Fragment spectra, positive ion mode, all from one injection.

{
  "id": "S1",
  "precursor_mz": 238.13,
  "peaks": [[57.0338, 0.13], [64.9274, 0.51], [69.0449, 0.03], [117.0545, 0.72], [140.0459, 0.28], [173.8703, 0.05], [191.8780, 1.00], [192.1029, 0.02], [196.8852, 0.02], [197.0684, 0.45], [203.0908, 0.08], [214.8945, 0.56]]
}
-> Fragments with one fitting formula: 140.0459 C5H6N3O2+, 117.0545 C5H9O3+, 57.0338 C3H5O+. Elutes at 462 s.

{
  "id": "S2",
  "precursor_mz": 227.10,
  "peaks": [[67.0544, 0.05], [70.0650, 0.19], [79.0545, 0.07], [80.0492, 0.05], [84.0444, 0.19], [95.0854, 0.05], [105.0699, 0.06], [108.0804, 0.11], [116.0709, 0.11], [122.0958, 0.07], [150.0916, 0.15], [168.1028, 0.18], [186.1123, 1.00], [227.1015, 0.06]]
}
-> Fragments with one fitting formula: 116.0709 C5H10NO2+, 84.0444 C4H6NO+, 70.0650 C4H8N+. Elutes at 463 s.

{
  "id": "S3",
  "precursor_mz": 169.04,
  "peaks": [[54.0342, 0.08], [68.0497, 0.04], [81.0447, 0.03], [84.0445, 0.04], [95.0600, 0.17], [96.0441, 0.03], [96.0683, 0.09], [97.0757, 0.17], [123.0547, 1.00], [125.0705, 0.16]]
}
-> Fragments with one fitting formula: 95.0600 C5H7N2+. Elutes at 463 s.

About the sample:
Species: Homo sapiens
Mass spectrometer: Q Exactive
Smoking: NonSmoker
Extract: chloroform/methanol/water (1:3:1)
Material: urine
Method: pHILIC, Q Exactive, positive mode MS/MS
Clinical group: resistant hypertension patients
Data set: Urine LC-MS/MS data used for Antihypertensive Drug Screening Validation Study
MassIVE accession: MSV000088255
